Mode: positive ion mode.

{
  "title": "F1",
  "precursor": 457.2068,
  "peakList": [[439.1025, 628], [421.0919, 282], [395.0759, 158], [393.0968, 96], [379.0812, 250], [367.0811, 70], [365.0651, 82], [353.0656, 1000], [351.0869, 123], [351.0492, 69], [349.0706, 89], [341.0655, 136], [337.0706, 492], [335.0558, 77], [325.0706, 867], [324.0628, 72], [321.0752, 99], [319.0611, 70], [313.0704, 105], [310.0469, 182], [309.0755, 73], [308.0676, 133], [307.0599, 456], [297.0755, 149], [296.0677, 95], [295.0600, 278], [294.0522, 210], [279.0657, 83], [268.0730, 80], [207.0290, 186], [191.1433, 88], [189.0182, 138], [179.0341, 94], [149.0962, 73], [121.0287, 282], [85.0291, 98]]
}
Reads as metal adduct ion. Estimated probability 0.51. Collision energy 27.5.

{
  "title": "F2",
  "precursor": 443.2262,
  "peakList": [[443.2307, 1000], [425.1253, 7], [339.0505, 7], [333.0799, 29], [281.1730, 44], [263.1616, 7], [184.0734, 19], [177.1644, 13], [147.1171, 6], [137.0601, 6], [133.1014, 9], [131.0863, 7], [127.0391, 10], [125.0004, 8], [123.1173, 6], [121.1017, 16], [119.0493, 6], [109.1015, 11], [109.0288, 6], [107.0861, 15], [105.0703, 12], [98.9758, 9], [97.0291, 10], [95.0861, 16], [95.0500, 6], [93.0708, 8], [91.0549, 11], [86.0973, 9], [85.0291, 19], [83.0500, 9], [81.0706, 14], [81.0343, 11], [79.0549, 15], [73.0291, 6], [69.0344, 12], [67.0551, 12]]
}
Neutral losses: C6H10O5 to 281.1730. Small ions: 147.1171 C11H15+, 137.0601 C8H9O2+, 133.1014 C10H13+, 127.0391 C6H7O3+, 123.1173 C9H15+, 121.1017 C9H13+, 109.1015 C8H13+, 109.0288 C6H5O2+, 107.0861 C8H11+, 105.0703 C8H9+, 95.0861 C7H11+. Collision energy 27.5.

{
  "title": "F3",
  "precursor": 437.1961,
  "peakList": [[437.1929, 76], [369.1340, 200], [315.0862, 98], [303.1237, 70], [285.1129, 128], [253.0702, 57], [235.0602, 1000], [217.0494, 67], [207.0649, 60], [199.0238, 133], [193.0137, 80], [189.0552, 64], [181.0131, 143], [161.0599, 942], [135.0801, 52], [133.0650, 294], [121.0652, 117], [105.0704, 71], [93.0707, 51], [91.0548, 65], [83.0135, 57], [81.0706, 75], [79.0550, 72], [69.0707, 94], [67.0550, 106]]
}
Ion C26H29O6+, likely [M+H]+ of C26H28O6; structure open. Estimated probability 0.78. Collision energy 27.5.
Annotated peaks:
- m/z 67.0550 C5H7+
- m/z 69.0707 C5H9+
- m/z 79.0550 C6H7+
- m/z 81.0706 C6H9+
- m/z 83.0135 C4H3O2+
- m/z 91.0548 C7H7+
- m/z 93.0707 C7H9+
- m/z 105.0704 C8H9+
- m/z 121.0652 C8H9O+
- m/z 133.0650 C9H9O+
- m/z 135.0801 C9H11O+
- m/z 161.0599 C10H9O2+
- m/z 181.0131 C8H5O5+
- m/z 189.0552 C11H9O3+
- m/z 193.0137 C9H5O5+
- m/z 199.0238 C8H7O6+
- m/z 207.0649 C11H11O4+
- m/z 217.0494 C12H9O4+
- m/z 235.0602 C12H11O5+
- m/z 253.0702 C12H13O6+
- m/z 285.1129 C17H17O4+
- m/z 303.1237 C17H19O5+
- m/z 315.0862 C17H15O6+
- m/z 369.1340 C21H21O6+ (loss of C5H8)
- m/z 437.1929 C26H29O6+ precursor

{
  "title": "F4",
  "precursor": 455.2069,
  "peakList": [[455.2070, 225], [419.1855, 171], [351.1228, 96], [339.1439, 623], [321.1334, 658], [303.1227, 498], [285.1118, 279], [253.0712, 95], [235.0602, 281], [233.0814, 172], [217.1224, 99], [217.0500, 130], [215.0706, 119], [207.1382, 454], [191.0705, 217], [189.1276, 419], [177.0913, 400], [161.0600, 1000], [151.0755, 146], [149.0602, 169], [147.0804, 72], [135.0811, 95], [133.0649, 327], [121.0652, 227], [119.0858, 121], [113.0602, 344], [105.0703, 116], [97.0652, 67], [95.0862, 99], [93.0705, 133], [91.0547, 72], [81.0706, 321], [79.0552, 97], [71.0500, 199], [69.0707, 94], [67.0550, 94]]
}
Ion C26H31O7+, likely [M+H]+ of C26H30O7; structure open. Estimated probability 0.85. Collision energy 27.5.
Annotated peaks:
- m/z 67.0550 C5H7+
- m/z 69.0707 C5H9+
- m/z 71.0500 C4H7O+
- m/z 79.0552 C6H7+
- m/z 81.0706 C6H9+
- m/z 91.0547 C7H7+
- m/z 93.0705 C7H9+
- m/z 95.0862 C7H11+
- m/z 97.0652 C6H9O+
- m/z 105.0703 C8H9+
- m/z 113.0602 C6H9O2+
- m/z 119.0858 C9H11+
- m/z 121.0652 C8H9O+
- m/z 133.0649 C9H9O+
- m/z 135.0811 C9H11O+
- m/z 147.0804 C10H11O+
- m/z 149.0602 C9H9O2+
- m/z 151.0755 C9H11O2+
- m/z 161.0600 C10H9O2+
- m/z 177.0913 C11H13O2+
- m/z 189.1276 C13H17O+
- m/z 191.0705 C11H11O3+
- m/z 207.1382 C13H19O2+
- m/z 215.0706 C13H11O3+
- m/z 217.0500 C12H9O4+
- m/z 217.1224 C14H17O2+
- m/z 233.0814 C13H13O4+
- m/z 235.0602 C12H11O5+
- m/z 253.0712 C12H13O6+
- m/z 285.1118 C17H17O4+
- m/z 303.1227 C17H19O5+
- m/z 321.1334 C17H21O6+
- m/z 339.1439 C17H23O7+
- m/z 351.1228 C21H19O5+
- m/z 419.1855 C26H27O5+ (loss of 2 H2O)
- m/z 455.2070 C26H31O7+ precursor

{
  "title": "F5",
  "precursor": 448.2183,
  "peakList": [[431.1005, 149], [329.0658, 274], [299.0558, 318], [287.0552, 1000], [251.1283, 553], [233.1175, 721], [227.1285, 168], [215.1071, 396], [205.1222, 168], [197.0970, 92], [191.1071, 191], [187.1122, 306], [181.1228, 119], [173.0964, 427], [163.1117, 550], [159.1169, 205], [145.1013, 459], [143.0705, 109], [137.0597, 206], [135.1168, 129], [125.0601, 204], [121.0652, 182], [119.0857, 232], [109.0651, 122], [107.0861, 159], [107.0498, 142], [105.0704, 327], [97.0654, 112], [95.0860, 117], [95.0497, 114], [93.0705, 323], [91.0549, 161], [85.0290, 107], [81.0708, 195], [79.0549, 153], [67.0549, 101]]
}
Ion C20H34NO10+, likely [M+NH4]+ of C20H30O10; structure open. Estimated probability 0.81. Collision energy 27.5.
Possible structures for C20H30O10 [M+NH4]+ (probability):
- CC(C=CC(=O)O)=CC=CCC(OC1OC(CO)C(O)C(O)C1O)C(C)CC(=O)O 0.44
- not listed 0.56
Annotated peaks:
- m/z 67.0549 C5H7+
- m/z 79.0549 C6H7+
- m/z 81.0708 C6H9+
- m/z 85.0290 C4H5O2+
- m/z 91.0549 C7H7+
- m/z 93.0705 C7H9+
- m/z 95.0497 C6H7O+
- m/z 95.0860 C7H11+
- m/z 97.0654 C6H9O+
- m/z 105.0704 C8H9+
- m/z 107.0498 C7H7O+
- m/z 107.0861 C8H11+
- m/z 109.0651 C7H9O+
- m/z 119.0857 C9H11+
- m/z 121.0652 C8H9O+
- m/z 125.0601 C7H9O2+
- m/z 135.1168 C10H15+
- m/z 137.0597 C8H9O2+
- m/z 143.0705 C7H11O3+
- m/z 145.1013 C11H13+
- m/z 159.1169 C12H15+
- m/z 163.1117 C11H15O+
- m/z 173.0964 C12H13O+
- m/z 181.1228 C11H17O2+
- m/z 187.1122 C13H15O+
- m/z 191.1071 C12H15O2+
- m/z 197.0970 C14H13O+
- m/z 205.1222 C13H17O2+
- m/z 215.1071 C14H15O2+
- m/z 227.1285 C12H19O4+
- m/z 233.1175 C14H17O3+
- m/z 251.1283 C14H19O4+

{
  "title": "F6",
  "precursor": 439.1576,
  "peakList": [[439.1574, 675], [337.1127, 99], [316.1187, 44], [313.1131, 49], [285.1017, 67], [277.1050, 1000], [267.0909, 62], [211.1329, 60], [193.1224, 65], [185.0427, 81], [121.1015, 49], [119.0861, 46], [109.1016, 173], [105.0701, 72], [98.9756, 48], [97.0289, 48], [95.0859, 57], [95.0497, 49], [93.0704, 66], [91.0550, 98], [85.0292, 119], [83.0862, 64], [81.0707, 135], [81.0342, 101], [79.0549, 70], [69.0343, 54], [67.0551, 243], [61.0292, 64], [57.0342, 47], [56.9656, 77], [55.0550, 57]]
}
Tentative composition C19H28NaO10+. Estimated probability 0.82. Collision energy 27.5.
Annotated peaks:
- m/z 55.0550 C4H7+
- m/z 57.0342 C3H5O+
- m/z 61.0292 C2H5O2+
- m/z 67.0551 C5H7+
- m/z 69.0343 C4H5O+
- m/z 79.0549 C6H7+
- m/z 81.0342 C5H5O+
- m/z 81.0707 C6H9+
- m/z 83.0862 C6H11+
- m/z 85.0292 C4H5O2+
- m/z 91.0550 C7H7+
- m/z 93.0704 C7H9+
- m/z 95.0497 C6H7O+
- m/z 95.0859 C7H11+
- m/z 97.0289 C5H5O2+
- m/z 105.0701 C8H9+
- m/z 109.1016 C8H13+
- m/z 119.0861 C9H11+
- m/z 121.1015 C9H13+
- m/z 185.0427 C6H10NaO5+
- m/z 193.1224 C12H17O2+
- m/z 211.1329 C12H19O3+
- m/z 277.1050 C13H18NaO5+
- m/z 313.1131 C11H21O10+
- m/z 337.1127 C13H21O10+
- m/z 439.1574 C19H28NaO10+ precursor

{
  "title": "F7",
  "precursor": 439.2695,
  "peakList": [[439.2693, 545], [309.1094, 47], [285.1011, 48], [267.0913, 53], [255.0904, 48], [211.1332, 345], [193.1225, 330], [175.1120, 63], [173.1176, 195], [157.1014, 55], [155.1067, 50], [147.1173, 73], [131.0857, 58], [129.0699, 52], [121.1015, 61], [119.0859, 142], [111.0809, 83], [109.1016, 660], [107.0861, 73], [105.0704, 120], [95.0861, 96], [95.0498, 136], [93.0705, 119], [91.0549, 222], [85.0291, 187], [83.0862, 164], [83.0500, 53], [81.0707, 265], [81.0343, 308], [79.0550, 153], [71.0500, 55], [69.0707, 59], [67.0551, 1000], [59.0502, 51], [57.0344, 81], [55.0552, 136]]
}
Ion C24H39O7+, likely [M+H]+ of C24H38O7; structure open. Estimated probability 0.75. Collision energy 27.5.
Annotated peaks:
- m/z 55.0552 C4H7+
- m/z 57.0344 C3H5O+
- m/z 59.0502 C3H7O+
- m/z 67.0551 C5H7+
- m/z 69.0707 C5H9+
- m/z 71.0500 C4H7O+
- m/z 79.0550 C6H7+
- m/z 81.0343 C5H5O+
- m/z 81.0707 C6H9+
- m/z 83.0500 C5H7O+
- m/z 83.0862 C6H11+
- m/z 85.0291 C4H5O2+
- m/z 91.0549 C7H7+
- m/z 93.0705 C7H9+
- m/z 95.0498 C6H7O+
- m/z 95.0861 C7H11+
- m/z 105.0704 C8H9+
- m/z 107.0861 C8H11+
- m/z 109.1016 C8H13+
- m/z 111.0809 C7H11O+
- m/z 119.0859 C9H11+
- m/z 121.1015 C9H13+
- m/z 129.0699 C10H9+
- m/z 131.0857 C10H11+
- m/z 147.1173 C11H15+
- m/z 155.1067 C9H15O2+
- m/z 157.1014 C12H13+
- m/z 173.1176 C9H17O3+
- m/z 175.1120 C12H15O+
- m/z 193.1225 C12H17O2+
- m/z 211.1332 C12H19O3+
- m/z 439.2693 C24H39O7+ precursor

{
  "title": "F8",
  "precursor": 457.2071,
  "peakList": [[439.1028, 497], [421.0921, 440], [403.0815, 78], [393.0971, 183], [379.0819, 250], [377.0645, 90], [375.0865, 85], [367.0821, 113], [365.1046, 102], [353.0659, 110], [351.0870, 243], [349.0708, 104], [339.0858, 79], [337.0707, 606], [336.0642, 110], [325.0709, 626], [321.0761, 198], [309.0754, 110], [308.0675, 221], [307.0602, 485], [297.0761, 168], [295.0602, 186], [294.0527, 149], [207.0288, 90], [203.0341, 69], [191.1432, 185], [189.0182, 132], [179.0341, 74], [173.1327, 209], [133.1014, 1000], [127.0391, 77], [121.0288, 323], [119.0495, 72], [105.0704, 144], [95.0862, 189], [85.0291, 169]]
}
Reads as metal adduct ion. Estimated probability 0.51. Collision energy 27.5.

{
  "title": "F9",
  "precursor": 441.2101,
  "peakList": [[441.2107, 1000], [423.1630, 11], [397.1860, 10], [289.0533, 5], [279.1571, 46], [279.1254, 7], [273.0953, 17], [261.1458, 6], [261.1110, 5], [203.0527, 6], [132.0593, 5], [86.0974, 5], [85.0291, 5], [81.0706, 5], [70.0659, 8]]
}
Neutral losses: C6H10O5 to 279.1571, C6H12O6 to 261.1458. Collision energy 27.5.

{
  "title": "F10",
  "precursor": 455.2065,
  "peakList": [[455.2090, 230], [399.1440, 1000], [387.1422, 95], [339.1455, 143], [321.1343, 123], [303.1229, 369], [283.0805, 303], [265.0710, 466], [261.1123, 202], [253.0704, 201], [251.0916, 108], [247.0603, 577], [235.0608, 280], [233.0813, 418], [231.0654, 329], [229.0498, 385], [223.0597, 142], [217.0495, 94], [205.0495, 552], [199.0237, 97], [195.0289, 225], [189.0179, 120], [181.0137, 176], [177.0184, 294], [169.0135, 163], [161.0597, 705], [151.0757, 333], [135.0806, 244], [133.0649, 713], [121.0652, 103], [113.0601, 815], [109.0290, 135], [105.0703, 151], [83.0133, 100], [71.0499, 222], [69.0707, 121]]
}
Ion C26H31O7+, likely [M+H]+ of C26H30O7; structure open. Estimated probability 0.85. Collision energy 27.5.
Annotated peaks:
- m/z 69.0707 C5H9+
- m/z 71.0499 C4H7O+
- m/z 83.0133 C4H3O2+
- m/z 105.0703 C8H9+
- m/z 109.0290 C6H5O2+
- m/z 113.0601 C6H9O2+
- m/z 121.0652 C8H9O+
- m/z 133.0649 C9H9O+
- m/z 135.0806 C9H11O+
- m/z 151.0757 C9H11O2+
- m/z 161.0597 C10H9O2+
- m/z 169.0135 C7H5O5+
- m/z 177.0184 C9H5O4+
- m/z 181.0137 C8H5O5+
- m/z 195.0289 C9H7O5+
- m/z 199.0237 C8H7O6+
- m/z 205.0495 C11H9O4+
- m/z 217.0495 C12H9O4+
- m/z 223.0597 C11H11O5+
- m/z 229.0498 C13H9O4+
- m/z 231.0654 C13H11O4+
- m/z 233.0813 C13H13O4+
- m/z 235.0608 C12H11O5+
- m/z 247.0603 C13H11O5+
- m/z 251.0916 C13H15O5+
- m/z 253.0704 C12H13O6+
- m/z 261.1123 C15H17O4+
- m/z 265.0710 C13H13O6+
- m/z 303.1229 C17H19O5+
- m/z 321.1343 C17H21O6+
- m/z 399.1440 C22H23O7+ (loss of C4H8)
- m/z 455.2090 C26H31O7+ precursor

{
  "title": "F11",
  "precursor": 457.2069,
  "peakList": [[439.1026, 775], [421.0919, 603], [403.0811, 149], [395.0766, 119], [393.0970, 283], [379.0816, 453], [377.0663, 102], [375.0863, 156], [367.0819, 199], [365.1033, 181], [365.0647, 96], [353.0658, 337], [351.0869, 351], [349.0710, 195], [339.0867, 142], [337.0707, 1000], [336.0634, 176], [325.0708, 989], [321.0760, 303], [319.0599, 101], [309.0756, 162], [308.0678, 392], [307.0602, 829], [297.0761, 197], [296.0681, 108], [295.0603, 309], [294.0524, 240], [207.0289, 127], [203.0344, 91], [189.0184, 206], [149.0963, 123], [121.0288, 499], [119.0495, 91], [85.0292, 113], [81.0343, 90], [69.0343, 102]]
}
Reads as metal adduct ion. Estimated probability 0.51. Collision energy 27.5.

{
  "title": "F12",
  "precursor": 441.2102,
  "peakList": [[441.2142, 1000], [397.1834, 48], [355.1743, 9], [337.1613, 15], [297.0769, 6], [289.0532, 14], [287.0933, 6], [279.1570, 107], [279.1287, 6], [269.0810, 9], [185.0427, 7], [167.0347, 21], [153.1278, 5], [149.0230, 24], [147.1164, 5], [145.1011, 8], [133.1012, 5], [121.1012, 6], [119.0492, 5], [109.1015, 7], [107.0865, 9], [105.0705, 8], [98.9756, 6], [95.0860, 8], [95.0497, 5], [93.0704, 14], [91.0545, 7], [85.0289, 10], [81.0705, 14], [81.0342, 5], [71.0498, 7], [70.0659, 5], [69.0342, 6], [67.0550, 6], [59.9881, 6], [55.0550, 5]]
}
Neutral losses: C6H10O5 to 279.1570. Small ions: 145.1011 C11H13+, 121.1012 C9H13+, 109.1015 C8H13+, 105.0705 C8H9+, 95.0860 C7H11+, 93.0704 C7H9+, 91.0545 C7H7+, 85.0289 C4H5O2+, 81.0705 C6H9+. Collision energy 27.5.

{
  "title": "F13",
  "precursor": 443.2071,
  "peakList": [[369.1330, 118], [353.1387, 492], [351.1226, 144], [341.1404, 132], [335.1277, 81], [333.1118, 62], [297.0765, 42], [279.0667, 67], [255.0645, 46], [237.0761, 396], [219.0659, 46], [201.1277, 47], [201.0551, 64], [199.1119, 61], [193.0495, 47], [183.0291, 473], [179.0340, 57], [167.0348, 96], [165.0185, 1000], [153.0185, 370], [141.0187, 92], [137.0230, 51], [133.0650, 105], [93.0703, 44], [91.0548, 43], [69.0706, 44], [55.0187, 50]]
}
Tentative composition C25H31O7+. Class: Flavonoids. Estimated probability 0.60. Collision energy 27.5.
Annotated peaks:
- m/z 55.0187 C3H3O+
- m/z 69.0706 C5H9+
- m/z 91.0548 C7H7+
- m/z 93.0703 C7H9+
- m/z 133.0650 C9H9O+
- m/z 137.0230 C7H5O3+
- m/z 141.0187 C6H5O4+
- m/z 153.0185 C7H5O4+
- m/z 165.0185 C8H5O4+
- m/z 167.0348 C8H7O4+
- m/z 179.0340 C9H7O4+
- m/z 183.0291 C8H7O5+
- m/z 193.0495 C10H9O4+
- m/z 199.1119 C14H15O+
- m/z 201.0551 C12H9O3+
- m/z 201.1277 C14H17O+
- m/z 219.0659 C12H11O4+
- m/z 237.0761 C12H13O5+
- m/z 297.0765 C17H13O5+
- m/z 353.1387 C21H21O5+ (loss of C4H10O2)
- m/z 369.1330 C21H21O6+ (loss of C4H10O)

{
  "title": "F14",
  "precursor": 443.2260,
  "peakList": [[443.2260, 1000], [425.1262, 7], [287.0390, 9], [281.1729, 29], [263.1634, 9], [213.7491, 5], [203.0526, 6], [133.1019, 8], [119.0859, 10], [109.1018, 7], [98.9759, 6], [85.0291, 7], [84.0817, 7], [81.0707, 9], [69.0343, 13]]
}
Neutral losses: C6H10O5 to 281.1729, C6H12O6 to 263.1634. Small ions: 133.1019 C10H13+, 119.0859 C9H11+, 109.1018 C8H13+. Collision energy 27.5.

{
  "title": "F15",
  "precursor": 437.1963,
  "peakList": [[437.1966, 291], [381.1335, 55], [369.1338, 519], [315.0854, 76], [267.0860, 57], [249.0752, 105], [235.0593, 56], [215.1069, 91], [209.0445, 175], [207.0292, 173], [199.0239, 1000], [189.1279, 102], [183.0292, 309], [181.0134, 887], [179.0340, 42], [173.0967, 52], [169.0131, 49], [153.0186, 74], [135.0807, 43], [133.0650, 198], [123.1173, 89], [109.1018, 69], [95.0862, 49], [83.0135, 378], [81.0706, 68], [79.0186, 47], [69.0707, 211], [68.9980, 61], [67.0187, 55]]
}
Tentative composition C26H29O6+. Estimated probability 0.59. Collision energy 27.5.
Possible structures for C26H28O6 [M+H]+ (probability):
- COC1=C(O)C(=O)C(=C(O)C2CC=C(CCC=C(C)C)CC2c2ccccc2)C(=O)C1=O 0.14
- COC1=C(O)C(=O)C(C(=O)C2CC=C(CCC=C(C)C)CC2c2ccccc2)=C(O)C1=O 0.10
- not listed 0.76
Annotated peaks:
- m/z 67.0187 C4H3O+
- m/z 68.9980 C3HO2+
- m/z 69.0707 C5H9+
- m/z 79.0186 C5H3O+
- m/z 81.0706 C6H9+
- m/z 83.0135 C4H3O2+
- m/z 95.0862 C7H11+
- m/z 109.1018 C8H13+
- m/z 123.1173 C9H15+
- m/z 133.0650 C9H9O+
- m/z 135.0807 C9H11O+
- m/z 153.0186 C7H5O4+
- m/z 169.0131 C7H5O5+
- m/z 173.0967 C12H13O+
- m/z 179.0340 C9H7O4+
- m/z 181.0134 C8H5O5+
- m/z 183.0292 C8H7O5+
- m/z 189.1279 C13H17O+
- m/z 199.0239 C8H7O6+
- m/z 207.0292 C10H7O5+
- m/z 209.0445 C10H9O5+
- m/z 215.1069 C14H15O2+
- m/z 249.0752 C13H13O5+
- m/z 267.0860 C13H15O6+
- m/z 369.1338 C21H21O6+ (loss of C5H8)
- m/z 381.1335 C22H21O6+ (loss of C4H8)
- m/z 437.1966 C26H29O6+ precursor

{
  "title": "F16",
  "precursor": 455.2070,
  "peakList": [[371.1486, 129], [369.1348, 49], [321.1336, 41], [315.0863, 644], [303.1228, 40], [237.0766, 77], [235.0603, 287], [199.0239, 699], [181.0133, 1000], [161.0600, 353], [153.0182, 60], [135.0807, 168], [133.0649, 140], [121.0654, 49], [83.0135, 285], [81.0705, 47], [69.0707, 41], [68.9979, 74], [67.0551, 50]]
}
Ion C26H31O7+, likely [M+H]+ of C26H30O7; structure open. Estimated probability 0.79. Collision energy 27.5.
Annotated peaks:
- m/z 67.0551 C5H7+
- m/z 68.9979 C3HO2+
- m/z 69.0707 C5H9+
- m/z 81.0705 C6H9+
- m/z 83.0135 C4H3O2+
- m/z 121.0654 C8H9O+
- m/z 133.0649 C9H9O+
- m/z 135.0807 C9H11O+
- m/z 153.0182 C7H5O4+
- m/z 161.0600 C10H9O2+
- m/z 181.0133 C8H5O5+
- m/z 199.0239 C8H7O6+
- m/z 235.0603 C12H11O5+
- m/z 237.0766 C12H13O5+
- m/z 303.1228 C17H19O5+
- m/z 315.0863 C17H15O6+
- m/z 321.1336 C17H21O6+
- m/z 369.1348 C21H21O6+ (loss of C5H10O)
- m/z 371.1486 C21H23O6+ (loss of C5H8O)

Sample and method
Species named by the depositors: Rhynchosia volubilis
Acquired on: Q Exactive
Dataset: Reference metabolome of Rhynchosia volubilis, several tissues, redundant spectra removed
